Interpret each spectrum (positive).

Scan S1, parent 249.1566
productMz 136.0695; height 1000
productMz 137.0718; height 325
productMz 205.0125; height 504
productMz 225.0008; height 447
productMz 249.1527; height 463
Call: Best ion formula, uncertain: C12H22N2NaO2+. A better scan would help confirm this. Some main peaks are unassigned, so the spectrum may be mixed. Retention time: 1.7 min.

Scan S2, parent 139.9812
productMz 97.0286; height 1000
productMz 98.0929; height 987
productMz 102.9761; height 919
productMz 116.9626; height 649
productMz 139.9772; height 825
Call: Reads as inorganic or metal-containing ion. A better scan would help confirm this. Retention time: 1.9 min.

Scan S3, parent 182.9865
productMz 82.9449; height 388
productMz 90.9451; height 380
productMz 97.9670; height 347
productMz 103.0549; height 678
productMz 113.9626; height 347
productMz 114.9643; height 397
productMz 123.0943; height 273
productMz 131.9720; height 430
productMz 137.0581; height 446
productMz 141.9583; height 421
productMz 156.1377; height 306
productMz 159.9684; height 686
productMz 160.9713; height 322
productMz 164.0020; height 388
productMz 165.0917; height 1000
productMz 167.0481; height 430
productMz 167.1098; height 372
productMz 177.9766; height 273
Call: Reads as inorganic or metal-containing ion. A better scan would help confirm this. Retention time: 3.0 min.

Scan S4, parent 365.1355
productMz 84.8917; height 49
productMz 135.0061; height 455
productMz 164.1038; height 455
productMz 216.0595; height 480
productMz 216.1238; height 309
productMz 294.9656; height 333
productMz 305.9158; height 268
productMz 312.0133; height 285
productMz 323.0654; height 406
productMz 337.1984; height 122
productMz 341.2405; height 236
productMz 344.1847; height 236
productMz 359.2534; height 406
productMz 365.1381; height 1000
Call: Ion formula C20H22NaO5+; adduct and structure open. Another ion of the same compound would help confirm this. Retention time: 3.6 min.

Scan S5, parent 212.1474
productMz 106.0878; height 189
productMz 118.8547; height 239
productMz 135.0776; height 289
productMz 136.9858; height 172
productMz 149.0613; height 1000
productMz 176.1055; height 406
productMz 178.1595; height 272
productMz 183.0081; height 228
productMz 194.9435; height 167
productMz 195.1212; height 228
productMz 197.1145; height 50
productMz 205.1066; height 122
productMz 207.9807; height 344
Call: Losses from the precursor: NH3 to 195.1212, H2S to 178.1595. Retention time: 3.8 min.

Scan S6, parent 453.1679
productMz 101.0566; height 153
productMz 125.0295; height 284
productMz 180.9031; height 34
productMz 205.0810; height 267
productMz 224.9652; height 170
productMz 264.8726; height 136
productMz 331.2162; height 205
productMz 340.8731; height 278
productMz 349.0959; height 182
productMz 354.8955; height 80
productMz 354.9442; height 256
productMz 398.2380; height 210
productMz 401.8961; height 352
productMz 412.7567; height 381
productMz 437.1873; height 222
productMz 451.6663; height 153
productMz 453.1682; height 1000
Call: Best ion formula, uncertain: C24H30KO6+. Another ion of the same compound would help confirm this. Some main peaks are unassigned, so the spectrum may be mixed. Retention time: 5.4 min.

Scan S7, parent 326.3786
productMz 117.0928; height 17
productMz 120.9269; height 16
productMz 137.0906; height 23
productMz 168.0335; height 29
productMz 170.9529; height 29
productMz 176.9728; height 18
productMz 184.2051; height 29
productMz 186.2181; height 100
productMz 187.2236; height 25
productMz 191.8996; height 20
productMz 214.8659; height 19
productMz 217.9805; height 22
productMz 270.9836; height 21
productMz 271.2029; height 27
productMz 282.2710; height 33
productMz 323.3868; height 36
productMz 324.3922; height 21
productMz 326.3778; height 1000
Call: Best ion formula, uncertain: C22H48N+. Retention time: 6.9 min.

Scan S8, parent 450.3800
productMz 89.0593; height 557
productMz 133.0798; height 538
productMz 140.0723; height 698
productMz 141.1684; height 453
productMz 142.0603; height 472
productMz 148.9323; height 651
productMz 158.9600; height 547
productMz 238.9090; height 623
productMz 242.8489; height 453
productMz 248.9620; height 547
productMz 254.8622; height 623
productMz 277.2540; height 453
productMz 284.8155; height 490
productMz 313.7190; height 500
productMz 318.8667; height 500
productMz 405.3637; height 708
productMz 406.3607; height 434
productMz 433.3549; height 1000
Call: Losses from the precursor: NH3 to 433.3549. Retention time: 8.5 min.

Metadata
Organism listed for the study: Homo sapiens
Mass spectrometer: maXis
Study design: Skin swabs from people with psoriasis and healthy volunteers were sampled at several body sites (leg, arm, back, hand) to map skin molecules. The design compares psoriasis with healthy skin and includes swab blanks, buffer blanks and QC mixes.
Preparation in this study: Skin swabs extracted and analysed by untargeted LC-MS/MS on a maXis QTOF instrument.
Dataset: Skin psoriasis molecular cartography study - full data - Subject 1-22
Tags: Skin, Psoriasis
MassIVE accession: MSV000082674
